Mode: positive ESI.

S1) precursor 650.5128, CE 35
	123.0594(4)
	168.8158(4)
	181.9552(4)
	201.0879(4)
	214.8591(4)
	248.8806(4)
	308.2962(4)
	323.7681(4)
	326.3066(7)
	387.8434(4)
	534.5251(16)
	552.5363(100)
Losses from the precursor: H3PO4 to 552.5363. Candidate ion formulas, none certain: C35H73NO7P+ 0.57. If right, neutral C35H72NO7P, [M+H]+. Assuming C35H73NO7P+: fragment formulas: 552.5363 C35H70NO3+, 326.3066 C20H40NO2+, 308.2962 C20H38NO+. tR 4.6 min.

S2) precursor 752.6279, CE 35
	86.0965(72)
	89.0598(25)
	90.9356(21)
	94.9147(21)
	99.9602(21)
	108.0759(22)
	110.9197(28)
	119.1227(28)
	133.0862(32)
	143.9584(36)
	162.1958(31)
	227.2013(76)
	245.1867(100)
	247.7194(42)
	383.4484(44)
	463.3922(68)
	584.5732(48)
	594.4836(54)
By mass alone: 89.0598 C4H9O2+, 86.0965 C5H12N+. tR 4.6 min.

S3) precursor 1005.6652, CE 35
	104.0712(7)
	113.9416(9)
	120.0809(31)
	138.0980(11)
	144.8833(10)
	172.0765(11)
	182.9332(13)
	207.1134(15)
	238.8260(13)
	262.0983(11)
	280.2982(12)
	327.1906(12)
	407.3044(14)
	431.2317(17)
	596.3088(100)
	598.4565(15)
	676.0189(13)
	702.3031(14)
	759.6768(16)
By mass alone: 120.0809 C8H10N+, 104.0712 C4H10NO2+. tR 4.6 min.

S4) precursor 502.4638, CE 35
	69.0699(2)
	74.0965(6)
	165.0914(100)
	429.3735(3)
Candidate ion formulas, none certain: C33H60NO2+ 0.70. If right, neutral C33H59NO2, [M+H]+. Assuming C33H60NO2+: fragment formulas: 165.0914 C10H13O2+, 74.0965 C4H12N+. tR 4.6 min.

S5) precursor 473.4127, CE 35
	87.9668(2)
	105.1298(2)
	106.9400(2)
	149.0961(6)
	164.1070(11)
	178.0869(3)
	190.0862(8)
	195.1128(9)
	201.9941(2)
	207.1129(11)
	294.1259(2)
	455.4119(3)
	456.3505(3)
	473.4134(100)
By mass alone: 164.1070 C10H14NO+, 149.0961 C10H13O+. Candidate ion formulas, none certain: C30H53N2O2+ 0.28. tR 4.7 min.

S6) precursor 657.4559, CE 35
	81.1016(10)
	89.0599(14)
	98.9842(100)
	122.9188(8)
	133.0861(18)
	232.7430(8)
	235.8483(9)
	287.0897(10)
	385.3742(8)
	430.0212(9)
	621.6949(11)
By mass alone: 89.0599 C4H9O2+. tR 4.7 min.

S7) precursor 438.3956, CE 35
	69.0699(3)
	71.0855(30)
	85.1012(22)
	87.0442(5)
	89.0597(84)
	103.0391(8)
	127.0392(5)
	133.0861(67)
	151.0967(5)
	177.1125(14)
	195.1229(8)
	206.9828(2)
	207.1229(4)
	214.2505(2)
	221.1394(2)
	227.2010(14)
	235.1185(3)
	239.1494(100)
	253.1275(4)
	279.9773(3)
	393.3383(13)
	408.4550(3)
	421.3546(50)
By mass alone: 151.0967 C6H15O4+, 103.0391 C4H7O3+, 89.0597 C4H9O2+, 85.1012 C6H13+, 71.0855 C5H11+. The spectrum may be mixed. tR 4.7 min.

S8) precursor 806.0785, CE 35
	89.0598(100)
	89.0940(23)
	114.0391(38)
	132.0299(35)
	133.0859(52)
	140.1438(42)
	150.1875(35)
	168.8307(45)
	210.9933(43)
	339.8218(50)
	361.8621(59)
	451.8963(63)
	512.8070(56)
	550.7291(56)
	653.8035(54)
By mass alone: 140.1438 C9H18N+, 89.0598 C4H9O2+. The spectrum may be mixed. tR 4.7 min.

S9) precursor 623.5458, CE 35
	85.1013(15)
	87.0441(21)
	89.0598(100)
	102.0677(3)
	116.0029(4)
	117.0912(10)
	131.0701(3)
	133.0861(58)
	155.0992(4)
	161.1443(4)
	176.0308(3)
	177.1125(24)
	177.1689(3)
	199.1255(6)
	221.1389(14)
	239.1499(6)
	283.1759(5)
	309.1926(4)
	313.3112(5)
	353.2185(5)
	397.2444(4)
By mass alone: 117.0912 C6H13O2+, 89.0598 C4H9O2+, 87.0441 C4H7O2+, 85.1013 C6H13+. The spectrum may be mixed. tR 4.7 min.

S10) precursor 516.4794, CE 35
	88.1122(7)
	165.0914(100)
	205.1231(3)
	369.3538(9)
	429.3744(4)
Tentative composition C34H62NO2+. Estimated probability 0.89. tR 4.8 min.
Annotated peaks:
  88.1122: C5H14N+
  165.0914: C10H13O2+

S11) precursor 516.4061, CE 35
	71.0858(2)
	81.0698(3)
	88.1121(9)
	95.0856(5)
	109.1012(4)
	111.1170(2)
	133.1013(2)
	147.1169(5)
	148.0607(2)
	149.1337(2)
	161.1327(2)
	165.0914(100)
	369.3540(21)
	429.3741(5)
Tentative composition C32H54NO4+. Estimated probability 0.76. The spectrum may be mixed. tR 4.8 min.
Annotated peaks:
  88.1121: C5H14N+
  95.0856: C7H11+
  147.1169: C11H15+
  165.0914: C10H13O2+
  429.3741: C29H49O2+ (C3H5NO2 lost)

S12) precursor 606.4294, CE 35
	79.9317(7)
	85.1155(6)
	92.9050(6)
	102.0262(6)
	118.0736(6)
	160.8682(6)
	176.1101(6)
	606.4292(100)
Tentative composition C30H62NaO10+. The selected precursor is its M+1 isotope peak. tR 4.8 min.

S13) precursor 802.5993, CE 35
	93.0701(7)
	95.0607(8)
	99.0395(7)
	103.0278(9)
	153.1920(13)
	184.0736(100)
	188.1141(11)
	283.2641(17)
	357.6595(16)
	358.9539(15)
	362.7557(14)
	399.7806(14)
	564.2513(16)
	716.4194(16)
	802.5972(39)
Probably PC 36:2;O, C44H84NO9P, as [M+H]+. This scan alone may not settle the call. Estimated probability 0.87. tR 4.8 min.
Annotated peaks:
  93.0701: C7H9+
  184.0736: C5H15NO4P+
  283.2641: C18H35O2+
  802.5972: precursor

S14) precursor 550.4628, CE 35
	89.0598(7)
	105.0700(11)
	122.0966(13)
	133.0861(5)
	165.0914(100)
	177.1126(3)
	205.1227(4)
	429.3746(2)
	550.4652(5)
Tentative composition C37H60NO2+. Estimated probability 0.60. The spectrum may be mixed. tR 4.8 min.
Annotated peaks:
  105.0700: C8H9+
  122.0966: C8H12N+
  165.0914: C10H13O2+
  205.1227: C13H17O2+
  550.4652: precursor

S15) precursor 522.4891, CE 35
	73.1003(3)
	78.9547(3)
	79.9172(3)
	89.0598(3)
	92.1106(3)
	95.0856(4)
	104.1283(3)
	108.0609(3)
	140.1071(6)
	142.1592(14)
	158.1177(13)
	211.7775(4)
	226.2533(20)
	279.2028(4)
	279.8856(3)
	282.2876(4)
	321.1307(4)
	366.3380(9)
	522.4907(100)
Candidate ion formulas, none certain: C33H64NO3+ 0.66. If right, neutral C33H63NO3, [M+H]+. Assuming C33H64NO3+: fragments: 366.3380 C23H44NO2+, 226.2533 C15H32N+, 158.1177 C8H16NO2+, 142.1592 C9H20N+, 140.1071 C8H14NO+, 95.0856 C7H11+, 73.1003 C5H13+. tR 4.8 min.

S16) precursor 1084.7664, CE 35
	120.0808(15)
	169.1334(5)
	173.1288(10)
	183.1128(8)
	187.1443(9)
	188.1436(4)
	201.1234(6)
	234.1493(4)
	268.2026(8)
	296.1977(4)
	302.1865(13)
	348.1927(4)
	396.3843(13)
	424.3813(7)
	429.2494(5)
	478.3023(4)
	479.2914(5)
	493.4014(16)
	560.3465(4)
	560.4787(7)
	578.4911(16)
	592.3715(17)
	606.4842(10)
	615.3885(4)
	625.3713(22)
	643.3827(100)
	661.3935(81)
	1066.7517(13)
Losses from the precursor: H2O to 1066.7517. By mass alone: 173.1288 C8H17N2O2+, 120.0808 C8H10N+. tR 4.8 min.

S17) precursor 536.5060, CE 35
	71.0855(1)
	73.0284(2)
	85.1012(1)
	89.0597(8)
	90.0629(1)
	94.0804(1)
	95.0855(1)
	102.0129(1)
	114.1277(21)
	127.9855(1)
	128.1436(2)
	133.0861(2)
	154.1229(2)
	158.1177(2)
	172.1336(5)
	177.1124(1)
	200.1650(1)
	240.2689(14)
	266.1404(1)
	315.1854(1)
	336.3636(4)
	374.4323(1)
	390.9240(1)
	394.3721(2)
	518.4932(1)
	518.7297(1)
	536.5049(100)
Tentative composition C34H66NO3+. Estimated probability 0.57. tR 4.8 min.
Annotated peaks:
  71.0855: C5H11+
  73.0284: C3H5O2+
  85.1012: C6H13+
  95.0855: C7H11+
  114.1277: C7H16N+
  128.1436: C8H18N+
  154.1229: C9H16NO+
  158.1177: C8H16NO2+
  172.1336: C9H18NO2+
  200.1650: C11H22NO2+
  240.2689: C16H34N+
  336.3636: C23H46N+
  518.4932: C34H64NO2+ (H2O lost)
  536.5049: precursor

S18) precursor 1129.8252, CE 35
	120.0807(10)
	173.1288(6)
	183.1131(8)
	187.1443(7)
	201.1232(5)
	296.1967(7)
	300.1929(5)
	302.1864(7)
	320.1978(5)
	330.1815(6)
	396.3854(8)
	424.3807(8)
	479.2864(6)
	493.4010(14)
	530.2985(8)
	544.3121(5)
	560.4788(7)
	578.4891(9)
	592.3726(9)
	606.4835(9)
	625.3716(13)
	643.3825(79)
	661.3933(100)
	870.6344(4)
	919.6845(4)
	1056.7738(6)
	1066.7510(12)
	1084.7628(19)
By mass alone: 173.1288 C8H17N2O2+, 120.0807 C8H10N+. tR 4.8 min.

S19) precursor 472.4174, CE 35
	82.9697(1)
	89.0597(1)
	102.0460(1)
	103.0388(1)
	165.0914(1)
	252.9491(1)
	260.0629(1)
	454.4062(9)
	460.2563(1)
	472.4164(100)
Tentative composition C31H54NO2+. This scan alone may not settle the call. Estimated probability 0.85. tR 4.8 min.
Annotated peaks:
  165.0914: C10H13O2+
  454.4062: C31H52NO+ (H2O lost)
  472.4164: precursor

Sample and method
Organism or sample type: Homo sapiens
Mass spectrometer: Obitrap ID-X Tribrid
Material: tibial bone
Clinical group: deceased body donor
Decomposition stage: Skeletonised
Method: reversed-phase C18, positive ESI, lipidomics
Time: 219 days post-mortem
Title: The “ForensOMICS” approach to forensic post-mortem interval estimation: combining metabolomics, lipidomics and proteomics for the analysis human skeletal remains
